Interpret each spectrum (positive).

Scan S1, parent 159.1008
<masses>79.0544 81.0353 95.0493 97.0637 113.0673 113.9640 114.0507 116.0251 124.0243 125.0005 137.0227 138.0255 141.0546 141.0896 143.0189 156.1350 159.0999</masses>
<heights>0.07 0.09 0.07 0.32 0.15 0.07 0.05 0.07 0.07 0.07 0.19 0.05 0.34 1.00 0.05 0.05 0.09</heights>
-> Ion C8H15O3+, likely [M+H]+ of C8H14O3; structure open. This scan alone may not settle the call. Retention 40 s.
Peak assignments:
- 79.0544 = C6H7+ loss of C2H8O3
- 95.0493 = C6H7O+ loss of C2H8O2
- 97.0637 = C6H9O+ loss of C2H6O2
- 141.0896 = C8H13O2+ loss of H2O
- 159.0999 = C8H15O3+ precursor

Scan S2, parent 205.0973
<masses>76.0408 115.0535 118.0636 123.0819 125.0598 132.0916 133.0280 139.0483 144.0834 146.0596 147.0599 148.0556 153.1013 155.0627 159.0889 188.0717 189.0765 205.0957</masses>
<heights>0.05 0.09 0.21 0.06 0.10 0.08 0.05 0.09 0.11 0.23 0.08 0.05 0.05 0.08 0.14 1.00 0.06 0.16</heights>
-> Ion formula C11H13N2O2+; adduct and structure open. This scan alone may not settle the call. Retention 50 s.

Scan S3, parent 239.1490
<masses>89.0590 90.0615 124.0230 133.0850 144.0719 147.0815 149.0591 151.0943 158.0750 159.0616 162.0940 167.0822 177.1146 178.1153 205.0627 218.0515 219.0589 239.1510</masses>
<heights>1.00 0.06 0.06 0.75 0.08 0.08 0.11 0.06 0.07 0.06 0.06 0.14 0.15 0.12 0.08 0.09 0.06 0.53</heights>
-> Fragments with one fitting formula: 89.0590 C4H9O2+. Commonly read as 89.0590 (polyethylene glycol unit), though other structures fit. Tentative formulas, best first: C10H23O6+, score 0.14. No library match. Retention 48 s.

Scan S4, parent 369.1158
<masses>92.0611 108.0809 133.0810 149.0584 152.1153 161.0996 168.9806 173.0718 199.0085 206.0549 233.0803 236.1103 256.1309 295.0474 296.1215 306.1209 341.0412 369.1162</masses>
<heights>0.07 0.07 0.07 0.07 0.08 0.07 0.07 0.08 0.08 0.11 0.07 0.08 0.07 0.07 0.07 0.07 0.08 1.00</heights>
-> Best ion formula, uncertain: C15H22NaO9+. This spectrum alone may not be enough to confirm it. Retention 43 s.

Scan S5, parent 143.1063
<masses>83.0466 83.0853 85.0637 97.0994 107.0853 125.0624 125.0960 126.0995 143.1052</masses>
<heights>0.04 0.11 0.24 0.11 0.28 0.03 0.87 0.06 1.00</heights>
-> Ion C8H15O2+, likely [M+H]+ of C8H14O2; structure open. This scan alone may not settle the call. Retention 49 s.
Peak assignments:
- 83.0853 = C6H11+ loss of C2H4O2
- 85.0637 = C5H9O+ loss of C3H6O
- 107.0853 = C8H11+ loss of 2 H2O
- 125.0960 = C8H13O+ loss of H2O
- 143.1052 = C8H15O2+ precursor

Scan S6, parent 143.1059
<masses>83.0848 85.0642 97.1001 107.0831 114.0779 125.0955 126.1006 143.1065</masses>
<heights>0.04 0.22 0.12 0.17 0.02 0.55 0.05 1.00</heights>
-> Ion C8H15O2+, likely [M+H]+ of C8H14O2; structure open. This scan alone may not settle the call. Retention 48 s.
Peak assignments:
- 83.0848 = C6H11+ loss of C2H4O2
- 85.0642 = C5H9O+ loss of C3H6O
- 97.1001 = C7H13+ loss of CH2O2
- 125.0955 = C8H13O+ loss of H2O
- 143.1065 = C8H15O2+ precursor

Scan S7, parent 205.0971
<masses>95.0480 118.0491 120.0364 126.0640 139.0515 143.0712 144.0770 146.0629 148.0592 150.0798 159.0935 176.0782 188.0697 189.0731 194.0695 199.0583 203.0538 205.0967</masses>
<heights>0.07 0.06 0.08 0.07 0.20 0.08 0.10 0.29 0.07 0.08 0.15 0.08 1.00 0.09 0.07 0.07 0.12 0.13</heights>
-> Ion C11H13N2O2+, likely [M+H]+ of C11H12N2O2; structure open. Retention 49 s.
Possible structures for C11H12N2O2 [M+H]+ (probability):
- Tryptophan, NC(Cc1c[nH]c2ccccc12)C(=O)O: 0.26
- 2-(1H-indol-3-ylmethylamino)acetic acid, O=C(O)CNCc1c[nH]c2ccccc12: 0.04
- none of these: 0.70
Peak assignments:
- 95.0480 = C6H7O+
- 188.0697 = C11H10NO2+ loss of NH3
- 205.0967 = C11H13N2O2+ precursor

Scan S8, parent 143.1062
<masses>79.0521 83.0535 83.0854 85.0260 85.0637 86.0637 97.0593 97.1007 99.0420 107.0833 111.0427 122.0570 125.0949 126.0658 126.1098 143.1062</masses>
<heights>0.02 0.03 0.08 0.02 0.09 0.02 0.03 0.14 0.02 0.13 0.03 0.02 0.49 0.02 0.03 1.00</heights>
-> Ion C8H15O2+, likely [M+H]+ of C8H14O2; structure open. This scan alone may not settle the call. Retention 48 s.
Peak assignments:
- 83.0854 = C6H11+ loss of C2H4O2
- 85.0637 = C5H9O+ loss of C3H6O
- 97.1007 = C7H13+ loss of CH2O2
- 125.0949 = C8H13O+ loss of H2O
- 143.1062 = C8H15O2+ precursor
